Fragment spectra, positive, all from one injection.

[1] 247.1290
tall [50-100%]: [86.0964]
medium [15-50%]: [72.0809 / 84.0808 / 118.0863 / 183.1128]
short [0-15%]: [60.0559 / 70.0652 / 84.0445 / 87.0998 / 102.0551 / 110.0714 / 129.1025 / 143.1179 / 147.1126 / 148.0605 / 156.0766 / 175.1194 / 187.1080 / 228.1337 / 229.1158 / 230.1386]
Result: C10H19N2O5+; most likely C10H18N2O5 as [M+H]+. No structure assigned. Likely class: Carboxylic acids and derivatives. Confidence 0.98. tR 1.4 min.
Peak formulas, by exact mass: 70.0652 C4H8N+; 72.0809 C4H10N+; 84.0445 C4H6NO+; 84.0808 C5H10N+; 86.0964 C5H12N+; 118.0863 C5H12NO2+; 129.1025 C6H13N2O+; 183.1128 C9H15N2O2+ (loss of CH2O2 + H2O)
Possible structures for C10H18N2O5 [M+H]+ (probability): Ile-Asp, CCC(C)C(N)C(=O)NC(CC(=O)O)C(=O)O (0.13); Leu-Asp, CC(C)CC(N)C(=O)NC(CC(=O)O)C(=O)O (0.11); Asp-Ile, CCC(C)C(NC(=O)C(N)CC(=O)O)C(=O)O (0.07); other (0.69)

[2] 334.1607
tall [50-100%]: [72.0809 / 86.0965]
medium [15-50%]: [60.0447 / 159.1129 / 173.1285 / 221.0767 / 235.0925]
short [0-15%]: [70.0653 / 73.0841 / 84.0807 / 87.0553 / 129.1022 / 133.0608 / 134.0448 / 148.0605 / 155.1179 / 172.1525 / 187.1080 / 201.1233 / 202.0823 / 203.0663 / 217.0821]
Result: C13H24N3O7+; most likely C13H23N3O7 as [M+H]+. No structure assigned. Confidence 0.98. tR 1.7 min.
Peak formulas, by exact mass: 60.0447 C2H6NO+; 70.0653 C4H8N+; 72.0809 C4H10N+; 84.0807 C5H10N+; 86.0965 C5H12N+; 129.1022 C6H13N2O+; 133.0608 C4H9N2O3+; 134.0448 C4H8NO4+; 148.0605 C5H10NO4+; 159.1129 C7H15N2O2+; 173.1285 C8H17N2O2+; 187.1080 C8H15N2O3+; 201.1233 C9H17N2O3+; 202.0823 C7H12N3O4+; 203.0663 C7H11N2O5+; 217.0821 C8H13N2O5+; 221.0767 C7H13N2O6+; 235.0925 C8H15N2O6+ (loss of C5H9NO)
Possible structures for C13H23N3O7 [M+H]+ (probability): Ile-Ser-Asp, CCC(C)C(N)C(=O)NC(CO)C(=O)NC(CC(=O)O)C(=O)O (0.04); Ile-Asp-Ser, CCC(C)C(N)C(=O)NC(CC(=O)O)C(=O)NC(CO)C(=O)O (0.03); Leu-Ser-Asp, CC(C)CC(N)C(=O)NC(CO)C(=O)NC(CC(=O)O)C(=O)O (0.03); other (0.90)

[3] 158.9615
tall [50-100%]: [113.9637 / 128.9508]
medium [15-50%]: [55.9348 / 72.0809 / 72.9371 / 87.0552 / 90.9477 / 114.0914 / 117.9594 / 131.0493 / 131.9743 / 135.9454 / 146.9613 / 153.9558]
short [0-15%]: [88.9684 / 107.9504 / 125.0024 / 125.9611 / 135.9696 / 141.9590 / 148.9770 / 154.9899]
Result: Likely inorganic or metal-containing ion. Confidence 0.80. tR 1.6 min.

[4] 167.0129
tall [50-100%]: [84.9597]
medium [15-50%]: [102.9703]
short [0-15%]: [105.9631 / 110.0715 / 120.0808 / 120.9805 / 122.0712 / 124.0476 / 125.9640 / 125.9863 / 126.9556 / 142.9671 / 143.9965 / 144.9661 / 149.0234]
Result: Likely calcium adduct ion: CaC5H7N2O2+. Confidence 0.86. tR 1.7 min.

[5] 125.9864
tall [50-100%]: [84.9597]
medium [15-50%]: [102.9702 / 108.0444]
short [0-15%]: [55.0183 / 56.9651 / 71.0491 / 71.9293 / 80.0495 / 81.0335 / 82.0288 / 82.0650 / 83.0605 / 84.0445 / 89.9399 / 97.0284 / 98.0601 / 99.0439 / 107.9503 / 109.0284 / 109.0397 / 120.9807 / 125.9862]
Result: Likely calcium adduct ion: CaC3H4NO2+. Confidence 0.65. tR 1.5 min.

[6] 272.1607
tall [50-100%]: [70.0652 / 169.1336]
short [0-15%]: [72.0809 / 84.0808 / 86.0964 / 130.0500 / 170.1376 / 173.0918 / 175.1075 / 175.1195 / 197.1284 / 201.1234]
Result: Likely Pro-Val-Gly, CC(C)C(NC(=O)C1CCCN1)C(=O)NCC(=O)O or a close isomer (C12H21N3O4, [M+H]+). Likely class: Carboxylic acids and derivatives. Confidence 0.79. tR 1.7 min.
Peak formulas, by exact mass: 70.0652 C4H8N+; 72.0809 C4H10N+; 86.0964 C5H12N+; 169.1336 C9H17N2O+; 175.1075 C7H15N2O3+ (loss of C5H7NO); 197.1284 C10H17N2O2+ (loss of C2H5NO2); 201.1234 C9H17N2O3+ (loss of C3H5NO)
Possible structures for C12H21N3O4 [M+H]+ (probability): Pro-Val-Gly, CC(C)C(NC(=O)C1CCCN1)C(=O)NCC(=O)O (0.79); other (0.21)

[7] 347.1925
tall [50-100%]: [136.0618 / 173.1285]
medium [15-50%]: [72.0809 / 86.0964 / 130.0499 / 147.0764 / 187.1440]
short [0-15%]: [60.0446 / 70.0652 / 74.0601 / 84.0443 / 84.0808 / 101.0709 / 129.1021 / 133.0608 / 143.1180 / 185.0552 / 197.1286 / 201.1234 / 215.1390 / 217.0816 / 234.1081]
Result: Ion formula C14H27N4O6+; adduct and structure open. Confidence 0.96. tR 1.7 min.
Peak formulas, by exact mass: 60.0446 C2H6NO+; 70.0652 C4H8N+; 72.0809 C4H10N+; 74.0601 C3H8NO+; 84.0443 C4H6NO+; 84.0808 C5H10N+; 86.0964 C5H12N+; 101.0709 C4H9N2O+; 129.1021 C6H13N2O+; 130.0499 C5H8NO3+; 133.0608 C4H9N2O3+; 143.1180 C7H15N2O+; 147.0764 C5H11N2O3+; 173.1285 C8H17N2O2+; 185.0552 C7H9N2O4+; 187.1440 C9H19N2O2+; 197.1286 C10H17N2O2+; 201.1234 C9H17N2O3+; 215.1390 C10H19N2O3+; 217.0816 C8H13N2O5+; 234.1081 C8H16N3O5+

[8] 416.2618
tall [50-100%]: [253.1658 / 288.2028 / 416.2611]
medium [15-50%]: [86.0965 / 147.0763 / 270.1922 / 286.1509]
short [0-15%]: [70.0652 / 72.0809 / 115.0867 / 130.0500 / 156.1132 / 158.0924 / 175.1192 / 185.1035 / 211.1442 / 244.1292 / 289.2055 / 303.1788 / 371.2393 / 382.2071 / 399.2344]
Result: Tentatively Ile-Arg-Gln, CCC(C)C(N)C(=O)NC(CCCN=C(N)N)C(=O)NC(CCC(N)=O)C(=O)O or a related isomer (C17H33N7O5, [M+H]+). Likely class: Polypeptides. Confidence 0.50. tR 1.4 min.
Peak formulas, by exact mass: 70.0652 C4H8N+; 86.0965 C5H12N+; 115.0867 C5H11N2O+; 130.0500 C5H8NO3+; 147.0763 C5H11N2O3+; 156.1132 C7H14N3O+; 175.1192 C6H15N4O2+; 185.1035 C7H13N4O2+; 211.1442 C11H19N2O2+; 244.1292 C10H18N3O4+; 253.1658 C12H21N4O2+; 270.1922 C12H24N5O2+; 286.1509 C11H20N5O4+; 288.2028 C12H26N5O3+; 371.2393 C16H31N6O4+ (loss of CH3NO); 399.2344 C17H31N6O5+ (loss of NH3); 416.2611 precursor

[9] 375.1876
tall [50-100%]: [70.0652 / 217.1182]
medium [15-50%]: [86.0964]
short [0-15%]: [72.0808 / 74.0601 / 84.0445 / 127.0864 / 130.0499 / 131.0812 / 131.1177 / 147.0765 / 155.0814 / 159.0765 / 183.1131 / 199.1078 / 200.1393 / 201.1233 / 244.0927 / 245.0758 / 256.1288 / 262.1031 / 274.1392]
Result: Tentatively Leu-Asp-Gln, CC(C)CC(N)C(=O)NC(CC(=O)O)C(=O)NC(CCC(N)=O)C(=O)O or a related isomer (C15H26N4O7, [M+H]+). Confidence 0.52. tR 1.7 min.
Peak formulas, by exact mass: 70.0652 C4H8N+; 72.0808 C4H10N+; 74.0601 C3H8NO+; 84.0445 C4H6NO+; 86.0964 C5H12N+; 127.0864 C6H11N2O+; 130.0499 C5H8NO3+; 131.0812 C5H11N2O2+; 131.1177 C6H15N2O+; 147.0765 C5H11N2O3+; 155.0814 C7H11N2O2+; 159.0765 C6H11N2O3+; 183.1131 C9H15N2O2+; 199.1078 C9H15N2O3+; 200.1393 C9H18N3O2+; 201.1233 C9H17N2O3+; 217.1182 C9H17N2O4+; 244.0927 C9H14N3O5+; 256.1288 C11H18N3O4+; 262.1031 C9H16N3O6+; 274.1392 C11H20N3O5+

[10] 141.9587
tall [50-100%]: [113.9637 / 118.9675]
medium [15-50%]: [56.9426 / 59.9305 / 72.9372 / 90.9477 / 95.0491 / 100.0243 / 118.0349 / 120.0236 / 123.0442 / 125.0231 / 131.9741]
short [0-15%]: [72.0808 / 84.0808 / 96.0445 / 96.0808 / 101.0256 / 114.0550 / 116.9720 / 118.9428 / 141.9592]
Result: Likely inorganic or metal-containing ion. Confidence 0.80. tR 1.6 min.

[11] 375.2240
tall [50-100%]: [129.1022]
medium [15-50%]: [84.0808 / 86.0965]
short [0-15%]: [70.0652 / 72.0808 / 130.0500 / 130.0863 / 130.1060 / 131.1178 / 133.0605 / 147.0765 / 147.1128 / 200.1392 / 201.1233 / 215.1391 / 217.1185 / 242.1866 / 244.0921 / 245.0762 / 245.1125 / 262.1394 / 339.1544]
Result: Tentatively Asp-Lys-Leu, CC(C)CC(NC(=O)C(CCCCN)NC(=O)C(N)CC(=O)O)C(=O)O or a related isomer (C16H30N4O6, [M+H]+). Likely class: Polypeptides. Confidence 0.52. tR 1.5 min.
Peak formulas, by exact mass: 70.0652 C4H8N+; 72.0808 C4H10N+; 84.0808 C5H10N+; 86.0965 C5H12N+; 129.1022 C6H13N2O+; 131.1178 C6H15N2O+; 147.0765 C5H11N2O3+; 147.1128 C6H15N2O2+; 200.1392 C9H18N3O2+; 201.1233 C9H17N2O3+; 217.1185 C9H17N2O4+; 242.1866 C12H24N3O2+; 244.0921 C9H14N3O5+; 262.1394 C10H20N3O5+

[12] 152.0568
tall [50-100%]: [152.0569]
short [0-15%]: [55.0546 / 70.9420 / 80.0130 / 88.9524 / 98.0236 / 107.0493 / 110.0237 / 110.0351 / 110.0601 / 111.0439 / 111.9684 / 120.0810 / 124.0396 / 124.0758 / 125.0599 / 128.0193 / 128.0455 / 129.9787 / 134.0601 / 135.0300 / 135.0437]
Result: Tentative composition C5H6N5O+. This spectrum alone may not be enough to confirm it. tR 1.5 min.

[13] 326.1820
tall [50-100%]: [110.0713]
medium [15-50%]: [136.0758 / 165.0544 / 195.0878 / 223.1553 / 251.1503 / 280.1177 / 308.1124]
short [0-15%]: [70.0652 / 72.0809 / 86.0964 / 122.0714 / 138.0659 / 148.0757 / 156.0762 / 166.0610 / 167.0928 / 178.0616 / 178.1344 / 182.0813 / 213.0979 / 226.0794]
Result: Tentatively CC(C)CC(NC(=O)C(N)Cc1cnc[nH]1)C(=O)NCC(=O)O or a related isomer (C14H23N5O4, [M+H]+). Likely class: Polypeptides. Confidence 0.51. tR 1.7 min.
Peak formulas, by exact mass: 70.0652 C4H8N+; 72.0809 C4H10N+; 86.0964 C5H12N+; 110.0713 C5H8N3+; 122.0714 C6H8N3+; 136.0758 C8H10NO+; 138.0659 C6H8N3O+; 148.0757 C9H10NO+; 156.0762 C6H10N3O2+; 165.0544 C9H9O3+; 166.0610 C7H8N3O2+; 167.0928 C7H11N4O+; 178.0616 C8H8N3O2+; 178.1344 C10H16N3+; 182.0813 C9H12NO3+; 195.0878 C8H11N4O2+; 213.0979 C8H13N4O3+; 223.1553 C11H19N4O+; 251.1503 C12H19N4O2+ (loss of C2H5NO2)
Possible structures for C14H23N5O4 [M+H]+ (probability): CC(C)CC(NC(=O)C(N)Cc1cnc[nH]1)C(=O)NCC(=O)O (0.16); CCC(C)C(NC(=O)C(N)Cc1cnc[nH]1)C(=O)NCC(=O)O (0.05); other (0.79)

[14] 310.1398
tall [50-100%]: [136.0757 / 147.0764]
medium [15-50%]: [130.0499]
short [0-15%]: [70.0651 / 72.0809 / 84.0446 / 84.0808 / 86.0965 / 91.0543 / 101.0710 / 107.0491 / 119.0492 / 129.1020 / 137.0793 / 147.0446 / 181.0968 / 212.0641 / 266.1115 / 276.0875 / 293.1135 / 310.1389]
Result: Likely tyrosylglutamine, NC(=O)CCC(NC(=O)C(N)Cc1ccc(O)cc1)C(=O)O or a close isomer (C14H19N3O5, [M+H]+). Likely class: Carboxylic acids and derivatives. Confidence 0.77. tR 1.5 min.
Peak formulas, by exact mass: 70.0651 C4H8N+; 84.0446 C4H6NO+; 84.0808 C5H10N+; 107.0491 C7H7O+; 130.0499 C5H8NO3+; 136.0757 C8H10NO+; 147.0446 C9H7O2+; 147.0764 C5H11N2O3+; 181.0968 C9H13N2O2+; 310.1389 precursor
Possible structures for C14H19N3O5 [M+H]+ (probability): tyrosylglutamine, NC(=O)CCC(NC(=O)C(N)Cc1ccc(O)cc1)C(=O)O (0.77); other (0.23)

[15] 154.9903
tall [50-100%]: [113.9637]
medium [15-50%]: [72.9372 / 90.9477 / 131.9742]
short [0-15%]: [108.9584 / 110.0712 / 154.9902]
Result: Likely inorganic or metal-containing ion. Confidence 0.80. tR 1.7 min.

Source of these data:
Source given for the study: Mammalia
Instrument: Q Exactive
Study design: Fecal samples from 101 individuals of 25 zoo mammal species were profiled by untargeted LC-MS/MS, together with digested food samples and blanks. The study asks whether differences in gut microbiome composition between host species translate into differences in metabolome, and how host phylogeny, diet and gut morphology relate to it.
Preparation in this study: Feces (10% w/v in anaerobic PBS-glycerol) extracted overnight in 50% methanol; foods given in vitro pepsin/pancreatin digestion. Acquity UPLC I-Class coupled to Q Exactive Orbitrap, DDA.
Material: in vitro digested food
Method: LC-MS/MS, Q Exactive, DDA
Extract: 50% methanol
Data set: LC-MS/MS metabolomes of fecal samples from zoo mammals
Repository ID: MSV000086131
